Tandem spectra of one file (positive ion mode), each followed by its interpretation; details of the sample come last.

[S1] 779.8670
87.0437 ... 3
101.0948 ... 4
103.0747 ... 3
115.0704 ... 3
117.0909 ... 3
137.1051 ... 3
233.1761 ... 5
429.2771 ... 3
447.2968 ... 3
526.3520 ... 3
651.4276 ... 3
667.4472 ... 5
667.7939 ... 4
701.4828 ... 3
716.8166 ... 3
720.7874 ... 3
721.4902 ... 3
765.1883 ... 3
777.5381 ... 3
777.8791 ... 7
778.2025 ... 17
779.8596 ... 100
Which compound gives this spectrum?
By mass alone: 117.0909 C6H13O2+, 87.0437 C4H7O2+. No formula scored well. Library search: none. It comes off at 9.6 min.

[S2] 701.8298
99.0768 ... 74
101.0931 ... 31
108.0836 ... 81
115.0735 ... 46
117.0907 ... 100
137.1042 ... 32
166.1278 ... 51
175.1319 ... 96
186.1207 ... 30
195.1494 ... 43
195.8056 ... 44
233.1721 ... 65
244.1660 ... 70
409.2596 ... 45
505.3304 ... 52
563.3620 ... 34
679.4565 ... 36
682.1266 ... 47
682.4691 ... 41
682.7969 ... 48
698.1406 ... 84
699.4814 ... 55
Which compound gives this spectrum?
By mass alone: 117.0907 C6H13O2+. No formula scored well. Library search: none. It comes off at 9.5 min.

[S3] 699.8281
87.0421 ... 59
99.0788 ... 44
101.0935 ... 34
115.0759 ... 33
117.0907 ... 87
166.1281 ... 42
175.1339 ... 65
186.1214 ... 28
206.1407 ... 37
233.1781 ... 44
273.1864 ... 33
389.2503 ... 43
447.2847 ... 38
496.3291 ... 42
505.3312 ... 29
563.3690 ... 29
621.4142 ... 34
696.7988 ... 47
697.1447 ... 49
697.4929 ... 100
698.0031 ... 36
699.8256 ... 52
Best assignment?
By mass alone: 117.0907 C6H13O2+, 115.0759 C6H11O2+. No formula scored well. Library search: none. It comes off at 9.7 min.

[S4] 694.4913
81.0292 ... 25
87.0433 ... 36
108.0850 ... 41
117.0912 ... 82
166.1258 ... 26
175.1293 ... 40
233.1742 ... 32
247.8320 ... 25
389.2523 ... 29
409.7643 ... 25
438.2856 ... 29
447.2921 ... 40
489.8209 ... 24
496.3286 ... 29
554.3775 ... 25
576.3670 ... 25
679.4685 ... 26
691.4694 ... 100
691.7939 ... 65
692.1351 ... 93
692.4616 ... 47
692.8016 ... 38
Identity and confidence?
By mass alone: 117.0912 C6H13O2+, 87.0433 C4H7O2+. No formula scored well. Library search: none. It comes off at 9.6 min.

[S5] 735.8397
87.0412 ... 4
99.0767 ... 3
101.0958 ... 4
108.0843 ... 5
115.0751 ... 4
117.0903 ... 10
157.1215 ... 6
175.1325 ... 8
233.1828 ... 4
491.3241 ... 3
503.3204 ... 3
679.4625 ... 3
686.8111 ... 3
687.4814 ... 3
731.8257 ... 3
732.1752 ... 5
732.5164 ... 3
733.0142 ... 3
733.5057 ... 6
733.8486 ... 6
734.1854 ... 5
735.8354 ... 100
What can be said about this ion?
By mass alone: 115.0751 C6H11O2+, 101.0958 C6H13O+. No formula scored well. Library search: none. It comes off at 9.7 min.

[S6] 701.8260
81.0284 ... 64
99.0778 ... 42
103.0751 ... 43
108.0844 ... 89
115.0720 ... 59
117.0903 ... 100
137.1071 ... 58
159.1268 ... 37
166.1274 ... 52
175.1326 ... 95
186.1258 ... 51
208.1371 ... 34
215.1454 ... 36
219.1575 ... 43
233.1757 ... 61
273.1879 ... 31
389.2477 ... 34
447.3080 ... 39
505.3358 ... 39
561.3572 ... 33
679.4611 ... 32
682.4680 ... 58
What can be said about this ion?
By mass alone: 137.1071 C8H13N2+, 103.0751 C5H11O2+. No formula scored well. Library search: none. It comes off at 9.6 min.

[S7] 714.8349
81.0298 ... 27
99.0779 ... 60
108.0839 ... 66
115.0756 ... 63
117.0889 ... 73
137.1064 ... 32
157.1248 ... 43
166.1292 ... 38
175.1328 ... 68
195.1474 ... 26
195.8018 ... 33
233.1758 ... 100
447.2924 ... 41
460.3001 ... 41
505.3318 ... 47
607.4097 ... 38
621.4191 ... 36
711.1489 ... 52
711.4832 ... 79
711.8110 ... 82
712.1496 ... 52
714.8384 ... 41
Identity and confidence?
By mass alone: 137.1064 C8H13N2+, 115.0756 C6H11O2+. No formula scored well. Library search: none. It comes off at 9.6 min.

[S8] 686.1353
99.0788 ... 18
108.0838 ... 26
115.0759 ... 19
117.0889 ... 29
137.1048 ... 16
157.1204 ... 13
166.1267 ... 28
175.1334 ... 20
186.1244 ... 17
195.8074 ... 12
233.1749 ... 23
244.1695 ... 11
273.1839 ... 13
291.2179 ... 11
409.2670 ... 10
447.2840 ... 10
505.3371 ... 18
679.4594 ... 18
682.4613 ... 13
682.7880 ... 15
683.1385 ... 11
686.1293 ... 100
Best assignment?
By mass alone: 115.0759 C6H11O2+. No formula scored well. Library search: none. It comes off at 9.7 min.
